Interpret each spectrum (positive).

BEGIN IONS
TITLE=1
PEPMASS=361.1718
72.080 100 C4H10N+
132.102 45 C6H14NO2+
86.096 26 C5H12N+
262.103 25 C9H16N3O6+ (loss of C5H9NO)
214.119 22 C9H16N3O3+ (loss of C5H9NO4)
136.039 16 C7H6NO2+
245.077 15 C9H13N2O6+ (loss of C5H12N2O)
203.066 12 C7H11N2O5+ (loss of C7H14N2O2)
228.051 11 C9H10NO6+ (loss of C5H15N3O)
169.098 11 C8H13N2O2+ (loss of C6H12N2O5)
197.093 10 C9H13N2O3+ (loss of C5H12N2O4)
148.062 9
186.124 9 C8H16N3O2+ (loss of C6H9NO5)
55.053 9 C4H7+
87.054 6
130.050 5 C5H8NO3+
231.098 4 C9H15N2O5+ (loss of C5H10N2O2)
84.044 4 C4H6NO+
END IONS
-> [M+H]+ of C14H24N4O7; a weak lead is Val-Asn-Glu, CC(C)C(N)C(=O)NC(CC(N)=O)C(=O)NC(CCC(=O)O)C(=O)O or something close to it. Estimated probability 0.52. Elutes at 131 s.
Candidates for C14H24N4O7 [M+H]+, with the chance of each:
  Val-Asn-Glu, CC(C)C(N)C(=O)NC(CC(N)=O)C(=O)NC(CCC(=O)O)C(=O)O 42%
  not listed 58%

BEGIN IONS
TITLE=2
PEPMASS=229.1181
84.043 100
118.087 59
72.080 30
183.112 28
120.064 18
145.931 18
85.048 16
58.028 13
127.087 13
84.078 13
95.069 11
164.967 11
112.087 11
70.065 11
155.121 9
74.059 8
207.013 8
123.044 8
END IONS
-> C10H17N2O4+; most likely C10H16N2O4 as [M+H]+. No structure assigned. Elutes at 131 s.

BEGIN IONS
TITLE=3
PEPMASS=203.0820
185.071 100 C11H9N2O+ (loss of H2O)
130.065 33 C9H8N+ (loss of C2H3NO2)
203.082 26 C11H11N2O2+ precursor
103.055 25 C8H7+ (loss of C3H4N2O2)
105.045 22 C6H5N2+ (loss of C5H6O2)
112.087 19
77.037 16
72.081 15
82.027 14
159.063 13
117.044 12
146.030 11
86.098 11
55.055 11
159.093 10 C10H11N2+ (loss of CO2)
116.036 10
156.065 10
84.044 9 C4H6NO+ (loss of C7H5NO)
END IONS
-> Tentatively Vasicinone, O=c1c2ccccc2nc2n1CCC2O (C11H10N2O2, [M+H]+). Estimated probability 0.61. Elutes at 132 s.
Candidates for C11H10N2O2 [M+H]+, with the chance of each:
  Vasicinone, O=c1c2ccccc2nc2n1CCC2O 61%
  not listed 39%

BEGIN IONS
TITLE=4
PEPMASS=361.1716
72.080 100 C4H10N+
132.102 42 C6H14NO2+
262.103 31 C9H16N3O6+ (loss of C5H9NO)
245.077 18 C9H13N2O6+ (loss of C5H12N2O)
214.119 16 C9H16N3O3+ (loss of C5H9NO4)
136.040 15 C7H6NO2+
228.050 13 C9H10NO6+ (loss of C5H15N3O)
86.096 13 C5H12N+
169.098 11 C8H13N2O2+ (loss of C6H12N2O5)
197.092 10 C9H13N2O3+ (loss of C5H12N2O4)
148.061 9 C5H10NO4+
186.124 8 C8H16N3O2+ (loss of C6H9NO5)
203.067 8 C7H11N2O5+ (loss of C7H14N2O2)
73.083 5
55.054 5 C4H7+
130.050 5 C5H8NO3+
185.058 5
127.087 4
END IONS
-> [M+H]+ of C14H24N4O7; a weak lead is Val-Asn-Glu, CC(C)C(N)C(=O)NC(CC(N)=O)C(=O)NC(CCC(=O)O)C(=O)O or something close to it. Estimated probability 0.52. Elutes at 132 s.
Candidates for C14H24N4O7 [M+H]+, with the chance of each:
  Val-Asn-Glu, CC(C)C(N)C(=O)NC(CC(N)=O)C(=O)NC(CCC(=O)O)C(=O)O 42%
  not listed 58%

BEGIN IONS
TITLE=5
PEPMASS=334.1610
159.113 100 C7H15N2O2+ (loss of C6H9NO5)
72.081 45 C4H10N+
148.061 18 C5H10NO4+ (loss of C8H14N2O3)
84.045 13 C4H6NO+
60.044 12 C2H6NO+
187.109 11 C8H15N2O3+ (loss of C5H9NO4)
73.083 9
247.127 7
102.056 7 C4H8NO2+
114.091 7 C6H12NO+
96.080 6 C6H10N+
130.051 6 C5H8NO3+
160.116 6
55.053 5
87.054 4
221.075 4
70.028 4
201.125 3
END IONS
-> [M+H]+ of C13H23N3O7; a weak lead is Ser-Val-Glu, CC(C)C(NC(=O)C(N)CO)C(=O)NC(CCC(=O)O)C(=O)O or something close to it. Likely class: Polypeptides. Estimated probability 0.56. Elutes at 132 s.
Candidates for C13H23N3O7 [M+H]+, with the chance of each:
  Ser-Val-Glu, CC(C)C(NC(=O)C(N)CO)C(=O)NC(CCC(=O)O)C(=O)O 56%
  not listed 44%

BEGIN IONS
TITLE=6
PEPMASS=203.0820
185.071 100 C11H9N2O+ (loss of H2O)
203.083 23 C11H11N2O2+ precursor
77.039 16 C6H5+ (loss of C5H6N2O2)
186.074 15
130.065 14 C9H8N+ (loss of C2H3NO2)
72.084 10
57.056 9
128.048 9
103.056 8
115.056 8
143.077 7
156.068 7
175.056 7
84.081 7
105.045 7 C6H5N2+ (loss of C5H6O2)
116.071 7
66.032 7
116.049 7 C8H6N+ (loss of C3H5NO2)
END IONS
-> Tentatively Vasicinone, O=c1c2ccccc2nc2n1CCC2O (C11H10N2O2, [M+H]+). Likely class: Diazanaphthalenes. Estimated probability 0.61. Elutes at 132 s.
Candidates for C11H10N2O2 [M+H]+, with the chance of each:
  Vasicinone, O=c1c2ccccc2nc2n1CCC2O 61%
  not listed 39%

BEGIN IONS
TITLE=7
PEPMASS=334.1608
159.113 100 C7H15N2O2+ (loss of C6H9NO5)
72.080 87 C4H10N+
60.044 25 C2H6NO+
148.059 16
114.092 13 C6H12NO+
84.044 13 C4H6NO+
160.116 11
187.108 8 C8H15N2O3+ (loss of C5H9NO4)
87.055 8 C3H7N2O+
55.053 7
84.081 5 C5H10N+
221.076 5 C7H13N2O6+ (loss of C6H11NO)
86.095 4
85.051 4
147.080 4
94.070 4
102.055 3
130.054 3
END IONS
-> C13H24N3O7+; most likely C13H23N3O7 as [M+H]+. No structure assigned. A better scan would help confirm this. Estimated probability 0.93. Elutes at 132 s.
Candidates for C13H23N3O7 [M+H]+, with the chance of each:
  Ser-Val-Glu, CC(C)C(NC(=O)C(N)CO)C(=O)NC(CCC(=O)O)C(=O)O 47%
  not listed 53%

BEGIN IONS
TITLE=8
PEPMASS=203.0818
185.071 100 C11H9N2O+ (loss of H2O)
203.083 20 C11H11N2O2+ precursor
86.096 15
158.063 10
72.080 10
130.066 8 C9H8N+ (loss of C2H3NO2)
186.073 8
84.043 7
129.058 7
92.053 7
84.084 7
156.069 7
77.037 6
167.065 6
80.048 6
82.027 6
118.048 6
133.075 6
END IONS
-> Tentatively Vasicinone, O=c1c2ccccc2nc2n1CCC2O (C11H10N2O2, [M+H]+). Likely class: Diazanaphthalenes. Estimated probability 0.61. Elutes at 133 s.
Candidates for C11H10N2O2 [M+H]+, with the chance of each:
  Vasicinone, O=c1c2ccccc2nc2n1CCC2O 61%
  not listed 39%

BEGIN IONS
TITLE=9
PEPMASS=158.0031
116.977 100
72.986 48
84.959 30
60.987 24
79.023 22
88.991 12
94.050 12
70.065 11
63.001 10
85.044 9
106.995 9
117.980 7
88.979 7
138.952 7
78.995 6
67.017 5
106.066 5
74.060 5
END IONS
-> Reads as inorganic or metal-containing ion. Estimated probability 0.80. Elutes at 133 s.

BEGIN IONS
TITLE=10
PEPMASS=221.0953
150.059 100 C5H12NO2S+ (loss of C3H5NO)
104.053 63 C4H10NS+ (loss of C4H7NO3)
61.010 31 C2H5S+ (loss of C6H12N2O3)
56.049 30 C3H6N+ (loss of C5H11NO3S)
133.030 24
173.093 17
114.020 13
57.032 12
121.981 12
92.041 11
125.099 11
55.979 10
73.076 10 C3H9N2+ (loss of C5H8O3S)
134.037 10
202.927 10
155.081 9 C7H11N2O2+ (loss of CH6OS)
158.013 9
67.979 9
END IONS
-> C8H17N2O3S+; most likely C8H16N2O3S as [M+H]+. No structure assigned. Likely class: Carboxylic acids and derivatives. A better scan would help confirm this. Estimated probability 0.93. Elutes at 134 s.
Candidates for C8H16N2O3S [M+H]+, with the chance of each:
  Alanyl-methionine, CSCCC(NC(=O)C(C)N)C(=O)O 30%
  not listed 70%

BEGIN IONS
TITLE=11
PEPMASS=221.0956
150.058 100 C5H12NO2S+ (loss of C3H5NO)
133.031 58 C5H9O2S+ (loss of C3H8N2O)
104.053 58 C4H10NS+ (loss of C4H7NO3)
61.010 20 C2H5S+ (loss of C6H12N2O3)
84.042 16
158.066 13
70.065 12 C4H8N+ (loss of C4H9NO3S)
165.025 11
102.057 10
87.026 10 C4H7S+ (loss of C4H10N2O3)
72.045 9 C3H6NO+ (loss of C5H11NO2S)
140.015 9
79.948 7
84.079 7
87.098 7
56.049 6 C3H6N+ (loss of C5H11NO3S)
127.084 6
195.086 6
END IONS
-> Likely Alanyl-methionine, CSCCC(NC(=O)C(C)N)C(=O)O or a close isomer (C8H16N2O3S, [M+H]+). Likely class: Carboxylic acids and derivatives. Estimated probability 0.71. Elutes at 134 s.
Candidates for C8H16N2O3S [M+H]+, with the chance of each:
  Alanyl-methionine, CSCCC(NC(=O)C(C)N)C(=O)O 71%
  not listed 29%

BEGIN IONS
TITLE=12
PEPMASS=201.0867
155.082 100 C7H11N2O2+ (loss of CH2O2)
84.044 88 C4H6NO+ (loss of C4H7NO3)
86.096 16 C5H12N+ (loss of C3HNO4)
85.047 13
93.033 13 C6H5O+ (loss of C2H8N2O3)
183.079 12
84.081 10 C5H10N+ (loss of C3H3NO4)
70.065 9 C4H8N+ (loss of C4H5NO4)
127.053 9
85.040 7 C3H5N2O+ (loss of C5H8O3)
74.059 7 C3H8NO+ (loss of C5H5NO3)
112.087 6
110.062 6
85.031 6
156.084 6
71.050 5
158.972 5
158.064 5
END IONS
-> C8H13N2O4+; most likely C8H12N2O4 as [M+H]+. No structure assigned. Likely class: Carboxylic acids and derivatives. Estimated probability 0.84. Elutes at 137 s.

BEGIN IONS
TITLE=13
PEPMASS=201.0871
155.081 100 C7H11N2O2+ (loss of CH2O2)
84.044 54 C4H6NO+ (loss of C4H7NO3)
56.048 17
99.055 15 C4H7N2O+ (loss of C4H6O3)
127.085 15
156.084 14
110.062 14
127.050 14 C5H7N2O2+ (loss of C3H6O2)
183.081 12
84.080 10
72.079 9
99.095 6
68.055 5
114.973 5
58.027 5
113.072 5 C5H9N2O+ (loss of C3H4O3)
120.043 4
60.055 4
END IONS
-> The ion is C8H13N2O4+. Likely class: Carboxylic acids and derivatives. A better scan would help confirm this. Estimated probability 0.98. Elutes at 138 s.
Candidates, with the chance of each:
  2-[[(2S)-5-oxopyrrolidine-2-carbonyl]amino]propanoic acid, CC(NC(=O)C1CCC(=O)N1)C(=O)O as [M+H]+ 35%
  r-glutamyl alanine, CC(NC(=O)C(N)CCC(=O)O)C(=O)O as [M+H-H2O]+ 9%
  not listed 56%

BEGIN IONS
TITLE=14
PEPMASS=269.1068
110.071 100 C5H8N3+ (loss of C6H9NO2S)
269.107 45 C11H17N4O2S+ precursor
148.087 42 C8H10N3+ (loss of C3H7NO2S)
221.104 42 C10H13N4O2+ (loss of CH4S)
81.044 35 C4H5N2+ (loss of C7H12N2O2S)
83.060 33 C4H7N2+ (loss of C7H10N2O2S)
196.088 28
56.048 24
193.110 21
165.077 20 C7H9N4O+ (loss of C4H8OS)
94.070 18
120.054 17
82.051 16
109.063 16 C5H7N3+•
156.078 16
93.043 15
66.033 14
92.052 14 C3H10NS+ (loss of C8H7N3O2)
END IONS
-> C11H17N4O2S+; most likely C11H16N4O2S as [M+H]+. No structure assigned. Likely class: Carboxylic acids and derivatives. Estimated probability 0.75. Elutes at 139 s.
Candidates, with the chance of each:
  CSCCC1NC(=O)C(Cc2cnc[nH]2)NC1=O as [M+H]+ (in silico) 13%
  Histidylmethionine, CSCCC(NC(=O)C(N)Cc1c[nH]cn1)C(=O)O as [M+H-H2O]+ 7%
  not listed 80%

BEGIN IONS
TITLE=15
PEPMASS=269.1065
269.107 100 C11H17N4O2S+ precursor
110.071 100 C5H8N3+ (loss of C6H9NO2S)
93.045 74 C5H5N2+ (loss of C6H12N2O2S)
221.103 59 C10H13N4O2+ (loss of CH4S)
61.010 45 C2H5S+
82.052 42
196.091 34
193.111 33
108.057 32 C7H8O+•
81.044 31 C4H5N2+ (loss of C7H12N2O2S)
56.049 24 C3H6N+
241.114 24
127.021 21 C6H7OS+ (loss of C5H10N4O)
83.061 20 C4H7N2+ (loss of C7H10N2O2S)
136.051 20 C6H6N3O+ (loss of C5H11NOS)
95.059 17
85.075 17 C4H9N2+ (loss of C7H8N2O2S)
111.077 16
END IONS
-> C11H17N4O2S+; most likely C11H16N4O2S as [M+H]+. No structure assigned. A better scan would help confirm this. Estimated probability 0.70. Elutes at 140 s.

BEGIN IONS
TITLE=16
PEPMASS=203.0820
185.072 100 C11H9N2O+ (loss of H2O)
203.084 41 C11H11N2O2+ precursor
130.041 20 C9H6O+•
77.038 17 C6H5+ (loss of C5H6N2O2)
186.073 16
157.079 15
155.063 14
85.048 10
168.041 10
130.064 9
138.960 9
155.082 9
82.027 9
115.054 8 C9H7+ (loss of C2H4N2O2)
58.064 8
103.042 8
45.053 8
174.075 7
END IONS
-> Tentatively Vasicinone, O=c1c2ccccc2nc2n1CCC2O (C11H10N2O2, [M+H]+). Estimated probability 0.61. Elutes at 140 s.
Candidates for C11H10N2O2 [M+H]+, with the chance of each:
  Vasicinone, O=c1c2ccccc2nc2n1CCC2O 61%
  not listed 39%

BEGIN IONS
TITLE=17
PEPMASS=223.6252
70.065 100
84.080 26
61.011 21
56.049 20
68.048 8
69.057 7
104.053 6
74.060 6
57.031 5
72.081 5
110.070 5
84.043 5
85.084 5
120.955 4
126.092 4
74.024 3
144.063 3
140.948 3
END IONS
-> No annotation. Elutes at 140 s.

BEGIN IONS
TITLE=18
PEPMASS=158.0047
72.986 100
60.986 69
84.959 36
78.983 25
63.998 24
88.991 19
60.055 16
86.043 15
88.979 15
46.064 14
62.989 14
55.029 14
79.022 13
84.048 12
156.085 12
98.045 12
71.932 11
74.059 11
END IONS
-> No confident match or formula. Elutes at 140 s.

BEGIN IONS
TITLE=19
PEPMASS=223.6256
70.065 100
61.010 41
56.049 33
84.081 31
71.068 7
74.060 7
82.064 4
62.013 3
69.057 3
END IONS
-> Not annotated. Elutes at 141 s.

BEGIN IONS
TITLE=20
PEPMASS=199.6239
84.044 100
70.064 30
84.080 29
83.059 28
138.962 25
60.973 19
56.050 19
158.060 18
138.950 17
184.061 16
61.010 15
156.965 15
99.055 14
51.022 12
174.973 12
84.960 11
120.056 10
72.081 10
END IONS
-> Not annotated. Elutes at 141 s.

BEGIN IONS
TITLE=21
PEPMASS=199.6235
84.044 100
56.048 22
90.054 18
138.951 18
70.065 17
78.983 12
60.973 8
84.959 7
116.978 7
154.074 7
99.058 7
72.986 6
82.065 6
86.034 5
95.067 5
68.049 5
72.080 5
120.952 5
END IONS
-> Unknown. Elutes at 141 s.

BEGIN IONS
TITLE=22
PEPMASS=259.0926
84.044 100 C4H6NO+ (loss of C6H9NO5)
102.058 18
139.050 15 C6H7N2O2+ (loss of C4H8O4)
70.063 14
130.050 11 C5H8NO3+ (loss of C5H7NO3)
85.047 11
84.079 10
198.925 8
86.096 7 C5H12N+ (loss of C5H3NO6)
101.071 6 C4H9N2O+ (loss of C6H6O5)
127.997 6 C4H2NO4+ (loss of C6H13NO2)
104.027 5
55.018 4 C3H3O+
60.044 4 C2H6NO+ (loss of C8H9NO5)
119.085 4 C9H11+ (loss of CH4N2O6)
72.081 4
93.058 4
100.032 4
END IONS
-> C10H15N2O6+; most likely C10H14N2O6 as [M+H]+. No structure assigned. Likely class: Carboxylic acids and derivatives. Estimated probability 0.76. Elutes at 141 s.

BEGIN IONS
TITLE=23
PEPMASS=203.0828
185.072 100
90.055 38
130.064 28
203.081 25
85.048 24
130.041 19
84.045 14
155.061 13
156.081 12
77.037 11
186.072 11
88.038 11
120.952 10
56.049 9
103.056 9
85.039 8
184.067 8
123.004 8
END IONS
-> Losses from the precursor: H2O to 185.072. Small ions: 156.081 C11H10N+, 85.039 C3H5N2O+, 84.045 C4H6NO+. Elutes at 141 s.

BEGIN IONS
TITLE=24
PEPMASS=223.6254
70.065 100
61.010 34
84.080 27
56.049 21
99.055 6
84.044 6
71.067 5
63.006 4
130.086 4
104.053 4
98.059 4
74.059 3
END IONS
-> Unassigned. Elutes at 142 s.

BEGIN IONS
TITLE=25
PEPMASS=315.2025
70.065 100 C4H8N+
244.166 45 C11H22N3O3+ (loss of C3H5NO)
84.079 17
315.202 13 C14H27N4O4+ precursor
101.107 11 C5H13N2+
129.102 11 C6H13N2O+ (loss of C8H14N2O3)
126.050 11
141.103 11 C7H13N2O+ (loss of C7H14N2O3)
85.065 10 C5H9O+
165.055 10 C9H9O3+ (loss of C5H18N4O)
245.168 10
84.045 9 C4H6NO+
96.054 9
225.045 8
162.971 7
110.070 7
216.131 7
98.059 7 C5H8NO+
END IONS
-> [M+H]+ of C14H26N4O4; a weak lead is alanylprolyllysine, CC(N)C(=O)N1CCCC1C(=O)NC(CCCCN)C(=O)O or something close to it. Estimated probability 0.58. Elutes at 143 s.
Candidates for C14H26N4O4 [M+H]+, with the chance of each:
  Pro-Lys-Ala, CC(NC(=O)C(CCCCN)NC(=O)C1CCCN1)C(=O)O 14%
  prolylalanyllysine, CC(NC(=O)C1CCCN1)C(=O)NC(CCCCN)C(=O)O 11%
  alanylprolyllysine, CC(N)C(=O)N1CCCC1C(=O)NC(CCCCN)C(=O)O 7%
  Lys-Pro-Ala, CC(NC(=O)C1CCCN1C(=O)C(N)CCCCN)C(=O)O 5%
  not listed 63%

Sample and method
Organism or sample type: Pseudomonas aeruginosa
Mass spectrometer: timsTOF Pro
Preparation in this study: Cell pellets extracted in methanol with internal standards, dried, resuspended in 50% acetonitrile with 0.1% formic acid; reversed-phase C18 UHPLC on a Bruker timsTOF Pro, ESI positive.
Run details: medium: LB medium; method: reversed-phase C18 LC-MS, ESI positive, timsTOF Pro; material: bacterial cell pellet; extract: methanol; strain: isolate F1959; time: grown to OD600 about 2
Data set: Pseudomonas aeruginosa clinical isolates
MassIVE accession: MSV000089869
